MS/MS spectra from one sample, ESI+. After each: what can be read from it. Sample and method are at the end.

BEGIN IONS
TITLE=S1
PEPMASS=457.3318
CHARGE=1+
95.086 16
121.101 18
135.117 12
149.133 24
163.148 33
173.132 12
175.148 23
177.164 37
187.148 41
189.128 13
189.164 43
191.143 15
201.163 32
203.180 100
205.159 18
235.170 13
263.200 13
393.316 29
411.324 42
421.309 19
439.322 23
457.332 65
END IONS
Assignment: Ion C29H45O4+, likely [M+H]+ of C29H44O4; structure open. Class: Prenol lipids. RT = 6.7 min.
Annotated peaks: 457.332: precursor; 439.322: C29H43O3+ loss of H2O; 393.316: C28H41O+ loss of CH2O2 + H2O; 263.200: C17H27O2+ loss of C12H18O2; 235.170: C15H23O2+; 205.159: C14H21O+; 203.180: C15H23+; 191.143: C13H19O+; 189.164: C14H21+; 189.128: C13H17O+; 187.148: C14H19+; 177.164: C13H21+; 175.148: C13H19+; 173.132: C13H17+; 163.148: C12H19+; 149.133: C11H17+; 135.117: C10H15+; 121.101: C9H13+; 95.086: C7H11+

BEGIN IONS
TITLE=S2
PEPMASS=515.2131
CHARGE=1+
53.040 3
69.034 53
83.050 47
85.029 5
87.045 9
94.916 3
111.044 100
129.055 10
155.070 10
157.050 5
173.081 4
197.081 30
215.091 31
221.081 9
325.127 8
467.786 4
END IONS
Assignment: Tentative composition C24H35O12+. RT = 6.7 min.
Annotated peaks: 221.081: C12H13O4+; 215.091: C10H15O5+; 197.081: C10H13O4+; 173.081: C8H13O4+; 157.050: C7H9O4+; 155.070: C8H11O3+; 129.055: C6H9O3+; 111.044: C6H7O2+; 87.045: C4H7O2+; 85.029: C4H5O2+; 83.050: C5H7O+; 69.034: C4H5O+

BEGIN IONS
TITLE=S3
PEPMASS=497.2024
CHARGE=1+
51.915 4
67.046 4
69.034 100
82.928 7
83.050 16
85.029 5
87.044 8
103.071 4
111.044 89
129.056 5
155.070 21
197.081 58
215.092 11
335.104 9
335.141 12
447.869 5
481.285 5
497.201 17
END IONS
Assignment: Fragments with one fitting formula: 111.044 C6H7O2+, 87.044 C4H7O2+, 83.050 C5H7O+. RT = 6.7 min

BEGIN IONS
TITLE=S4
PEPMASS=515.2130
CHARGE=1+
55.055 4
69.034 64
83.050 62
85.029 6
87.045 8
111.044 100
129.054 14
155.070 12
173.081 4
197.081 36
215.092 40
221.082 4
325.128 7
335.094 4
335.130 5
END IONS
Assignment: Tentative composition C24H35O12+. RT = 6.7 min.
Annotated peaks: 325.128: C16H21O7+ loss of C8H14O5; 215.092: C10H15O5+; 197.081: C10H13O4+; 155.070: C8H11O3+; 129.054: C6H9O3+; 111.044: C6H7O2+; 87.045: C4H7O2+; 85.029: C4H5O2+; 83.050: C5H7O+; 69.034: C4H5O+

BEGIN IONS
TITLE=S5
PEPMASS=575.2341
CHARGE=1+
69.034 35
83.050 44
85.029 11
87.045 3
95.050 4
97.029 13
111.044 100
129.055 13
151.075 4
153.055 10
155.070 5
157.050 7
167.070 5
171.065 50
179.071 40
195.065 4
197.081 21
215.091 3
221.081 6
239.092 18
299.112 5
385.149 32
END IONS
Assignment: Ranked ion formulas (unconfirmed): C26H39O14+ (89% of fragment height). If right, neutral C26H38O14, [M+H]+. Assuming C26H39O14+: main product ions: 385.149 C18H25O9+, 299.112 C14H19O7+, 239.092 C12H15O5+, 221.081 C12H13O4+, 197.081 C10H13O4+, 179.071 C10H11O3+, 171.065 C8H11O4+, 167.070 C9H11O3+, 157.050 C7H9O4+, 155.070 C8H11O3+, 153.055 C8H9O3+, 129.055 C6H9O3+, 111.044 C6H7O2+, 97.029 C5H5O2+, 95.050 C6H7O+, 85.029 C4H5O2+, 83.050 C5H7O+, 69.034 C4H5O+. RT = 6.7 min

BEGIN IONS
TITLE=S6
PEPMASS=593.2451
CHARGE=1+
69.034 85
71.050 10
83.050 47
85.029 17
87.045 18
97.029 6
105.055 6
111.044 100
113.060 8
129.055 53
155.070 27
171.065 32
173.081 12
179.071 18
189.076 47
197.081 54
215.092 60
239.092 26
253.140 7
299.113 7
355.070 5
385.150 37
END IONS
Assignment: Tentative composition C26H41O15+. RT = 6.7 min.
Annotated peaks: 385.150: C18H25O9+; 299.113: C14H19O7+; 239.092: C12H15O5+; 215.092: C10H15O5+; 197.081: C10H13O4+; 189.076: C8H13O5+; 179.071: C10H11O3+; 173.081: C8H13O4+; 171.065: C8H11O4+; 155.070: C8H11O3+; 129.055: C6H9O3+; 113.060: C6H9O2+; 111.044: C6H7O2+; 105.055: C4H9O3+; 97.029: C5H5O2+; 87.045: C4H7O2+; 85.029: C4H5O2+; 83.050: C5H7O+; 71.050: C4H7O+; 69.034: C4H5O+

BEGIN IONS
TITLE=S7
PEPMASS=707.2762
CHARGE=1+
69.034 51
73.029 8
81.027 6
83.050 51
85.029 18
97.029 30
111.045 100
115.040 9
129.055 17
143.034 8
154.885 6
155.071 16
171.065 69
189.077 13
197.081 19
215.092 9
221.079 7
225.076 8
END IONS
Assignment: Fragments with one fitting formula: 155.071 C8H11O3+, 143.034 C6H7O4+, 129.055 C6H9O3+, 115.040 C5H7O3+, 111.045 C6H7O2+, 85.029 C4H5O2+, 83.050 C5H7O+. RT = 6.7 min

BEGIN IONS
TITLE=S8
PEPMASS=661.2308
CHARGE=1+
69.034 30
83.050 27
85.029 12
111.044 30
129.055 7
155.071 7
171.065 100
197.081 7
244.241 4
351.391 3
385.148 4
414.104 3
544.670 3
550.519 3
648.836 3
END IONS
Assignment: Fragments with one fitting formula: 171.065 C8H11O4+, 155.071 C8H11O3+, 129.055 C6H9O3+, 111.044 C6H7O2+, 85.029 C4H5O2+, 83.050 C5H7O+. Ranked ion formulas (unconfirmed): C27H42NaO17+ (67% of fragment height). RT = 6.8 min

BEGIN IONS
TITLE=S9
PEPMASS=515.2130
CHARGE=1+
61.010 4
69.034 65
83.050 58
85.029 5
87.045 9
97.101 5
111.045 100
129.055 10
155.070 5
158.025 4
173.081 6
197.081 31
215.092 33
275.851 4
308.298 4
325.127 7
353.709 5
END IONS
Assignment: Tentative composition C24H35O12+. RT = 6.8 min.
Annotated peaks: 215.092: C10H15O5+; 197.081: C10H13O4+; 173.081: C8H13O4+; 155.070: C8H11O3+; 129.055: C6H9O3+; 111.045: C6H7O2+; 97.101: C7H13+; 87.045: C4H7O2+; 85.029: C4H5O2+; 83.050: C5H7O+; 69.034: C4H5O+

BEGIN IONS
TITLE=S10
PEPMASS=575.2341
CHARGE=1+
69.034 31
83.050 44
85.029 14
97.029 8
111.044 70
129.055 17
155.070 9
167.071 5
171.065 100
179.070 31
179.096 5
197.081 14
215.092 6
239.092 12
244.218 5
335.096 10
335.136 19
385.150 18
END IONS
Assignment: Fragments with one fitting formula: 171.065 C8H11O4+, 155.070 C8H11O3+, 129.055 C6H9O3+, 111.044 C6H7O2+, 97.029 C5H5O2+, 85.029 C4H5O2+, 83.050 C5H7O+. RT = 6.8 min

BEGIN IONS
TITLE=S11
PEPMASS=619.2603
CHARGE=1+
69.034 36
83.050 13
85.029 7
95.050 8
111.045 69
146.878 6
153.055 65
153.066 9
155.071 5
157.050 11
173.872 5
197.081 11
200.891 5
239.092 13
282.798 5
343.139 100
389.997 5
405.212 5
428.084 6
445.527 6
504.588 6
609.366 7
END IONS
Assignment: Tentative composition C28H43O15+. RT = 6.8 min.
Annotated peaks: 405.212: C19H33O9+; 343.139: C16H23O8+; 239.092: C12H15O5+; 197.081: C10H13O4+; 157.050: C7H9O4+; 155.071: C8H11O3+; 153.055: C8H9O3+; 111.045: C6H7O2+; 95.050: C6H7O+; 85.029: C4H5O2+; 83.050: C5H7O+; 69.034: C4H5O+

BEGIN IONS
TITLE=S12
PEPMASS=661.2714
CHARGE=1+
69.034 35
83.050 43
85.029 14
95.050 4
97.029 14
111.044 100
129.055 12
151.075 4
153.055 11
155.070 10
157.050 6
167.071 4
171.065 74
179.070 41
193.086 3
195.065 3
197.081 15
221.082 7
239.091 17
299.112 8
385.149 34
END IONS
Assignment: Ranked ion formulas (unconfirmed): C30H45O16+ (93% of fragment height). If right, neutral C30H44O16, [M+H]+. Assuming C30H45O16+: fragments: 385.149 C18H25O9+, 299.112 C14H19O7+, 239.091 C12H15O5+, 221.082 C12H13O4+, 197.081 C10H13O4+, 179.070 C10H11O3+, 171.065 C8H11O4+, 167.071 C9H11O3+, 157.050 C7H9O4+, 155.070 C8H11O3+, 153.055 C8H9O3+, 129.055 C6H9O3+, 111.044 C6H7O2+, 97.029 C5H5O2+, 85.029 C4H5O2+, 83.050 C5H7O+, 69.034 C4H5O+. RT = 6.8 min

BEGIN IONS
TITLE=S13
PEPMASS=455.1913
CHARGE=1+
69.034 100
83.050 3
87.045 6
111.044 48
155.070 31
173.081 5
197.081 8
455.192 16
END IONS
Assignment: Tentative composition C22H31O10+. Another ion of the same compound would help confirm this. RT = 6.8 min.
Annotated peaks: 455.192: precursor; 197.081: C10H13O4+; 173.081: C8H13O4+; 155.070: C8H11O3+; 111.044: C6H7O2+; 87.045: C4H7O2+; 69.034: C4H5O+

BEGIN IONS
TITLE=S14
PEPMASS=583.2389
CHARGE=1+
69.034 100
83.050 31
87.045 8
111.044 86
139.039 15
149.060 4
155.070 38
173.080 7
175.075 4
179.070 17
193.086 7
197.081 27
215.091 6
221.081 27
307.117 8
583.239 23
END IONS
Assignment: Fragments with one fitting formula: 155.070 C8H11O3+, 139.039 C7H7O3+, 111.044 C6H7O2+, 87.045 C4H7O2+, 83.050 C5H7O+. RT = 6.8 min

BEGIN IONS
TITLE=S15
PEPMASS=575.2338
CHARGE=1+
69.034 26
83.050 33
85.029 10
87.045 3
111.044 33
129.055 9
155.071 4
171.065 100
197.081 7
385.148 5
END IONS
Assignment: Tentative composition C24H40NaO14+. Another ion of the same compound would help confirm this. RT = 6.8 min.
Annotated peaks: 385.148: C16H26NaO9+ loss of C8H14O5; 197.081: C10H13O4+; 171.065: C8H11O4+; 155.071: C8H11O3+; 129.055: C6H9O3+; 111.044: C6H7O2+; 85.029: C4H5O2+; 83.050: C5H7O+; 69.034: C4H5O+

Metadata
Organism: Euthamia graminifolia
Mass spectrometer: Orbitrap Fusion
Setting: botanical garden, adult live plants
Material: stem
Study: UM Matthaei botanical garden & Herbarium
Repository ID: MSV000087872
